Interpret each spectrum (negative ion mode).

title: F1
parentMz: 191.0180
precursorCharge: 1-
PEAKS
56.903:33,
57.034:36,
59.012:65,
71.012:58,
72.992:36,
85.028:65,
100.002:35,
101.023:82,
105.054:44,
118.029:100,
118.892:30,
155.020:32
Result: Ion C6H7O7-, likely [M-H]- of C6H8O7; structure open. Some main peaks are unassigned, so the spectrum may be mixed. RT = 279 s CE 35.

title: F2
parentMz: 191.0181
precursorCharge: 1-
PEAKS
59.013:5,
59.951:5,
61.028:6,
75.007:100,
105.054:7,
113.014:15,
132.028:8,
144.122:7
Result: Ion formula probably C6H7O7-. A better scan would help confirm this. Some main peaks are unassigned, so the spectrum may be mixed. RT = 307 s CE 35.

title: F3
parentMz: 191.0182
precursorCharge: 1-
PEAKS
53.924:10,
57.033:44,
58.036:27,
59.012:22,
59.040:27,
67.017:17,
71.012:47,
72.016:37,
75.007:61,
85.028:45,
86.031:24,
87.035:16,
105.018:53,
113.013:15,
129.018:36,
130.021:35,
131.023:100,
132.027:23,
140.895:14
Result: Ion formula probably C6H7O7-. A better scan would help confirm this. Some main peaks are unassigned, so the spectrum may be mixed. RT = 331 s CE 35.

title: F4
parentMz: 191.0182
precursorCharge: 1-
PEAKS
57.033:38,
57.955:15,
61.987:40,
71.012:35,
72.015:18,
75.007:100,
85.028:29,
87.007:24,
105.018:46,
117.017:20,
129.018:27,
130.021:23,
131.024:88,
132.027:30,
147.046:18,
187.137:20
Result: Ion formula probably C6H7O7-. A better scan would help confirm this. Some main peaks are unassigned, so the spectrum may be mixed. RT = 356 s CE 35.

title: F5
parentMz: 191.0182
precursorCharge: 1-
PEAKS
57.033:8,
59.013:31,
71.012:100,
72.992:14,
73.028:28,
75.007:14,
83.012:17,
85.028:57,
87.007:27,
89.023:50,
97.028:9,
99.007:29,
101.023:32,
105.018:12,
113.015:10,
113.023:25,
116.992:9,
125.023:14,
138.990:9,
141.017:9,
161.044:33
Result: Ion formula probably C6H7O7-. A better scan would help confirm this. Some main peaks are unassigned, so the spectrum may be mixed. RT = 382 s CE 35.

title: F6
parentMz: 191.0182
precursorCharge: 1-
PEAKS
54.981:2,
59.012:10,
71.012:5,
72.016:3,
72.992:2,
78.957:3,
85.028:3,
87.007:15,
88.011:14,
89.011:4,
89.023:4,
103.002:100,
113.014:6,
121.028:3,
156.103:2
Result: Ion C6H7O7-, likely [M-H]- of C6H8O7; structure open. Some main peaks are unassigned, so the spectrum may be mixed. RT = 492 s CE 35.

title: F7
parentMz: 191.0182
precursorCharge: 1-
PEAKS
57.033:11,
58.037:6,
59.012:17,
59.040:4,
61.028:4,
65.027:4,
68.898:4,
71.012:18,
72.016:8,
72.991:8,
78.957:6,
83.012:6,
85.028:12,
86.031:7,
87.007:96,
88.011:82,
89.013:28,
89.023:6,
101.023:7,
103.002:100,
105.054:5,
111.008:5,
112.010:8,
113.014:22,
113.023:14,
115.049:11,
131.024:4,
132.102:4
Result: Ion C6H7O7-, likely [M-H]- of C6H8O7; structure open. Some main peaks are unassigned, so the spectrum may be mixed. RT = 518 s CE 35.

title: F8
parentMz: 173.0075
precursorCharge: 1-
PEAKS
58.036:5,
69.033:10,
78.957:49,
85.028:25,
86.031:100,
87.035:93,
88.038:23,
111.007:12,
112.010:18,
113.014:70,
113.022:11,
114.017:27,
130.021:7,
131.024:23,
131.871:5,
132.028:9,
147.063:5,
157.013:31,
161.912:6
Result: Ion formula probably C6H5O6-. Some main peaks are unassigned, so the spectrum may be mixed. RT = 646 s CE 35.

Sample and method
Organism: Mus musculus
Mass spectrometer: Thermo Q Exactive Orbitrap
Preparation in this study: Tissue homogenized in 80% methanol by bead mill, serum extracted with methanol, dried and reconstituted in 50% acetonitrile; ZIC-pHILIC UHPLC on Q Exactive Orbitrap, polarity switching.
Time: embryonic day 12
Health: diabetic pregnancy (hyperglycemic)
Material: maternal serum
Genotype: Akita diabetic dam
Treatment: 13C-glucose infusion of dam for 3 hours
Dataset: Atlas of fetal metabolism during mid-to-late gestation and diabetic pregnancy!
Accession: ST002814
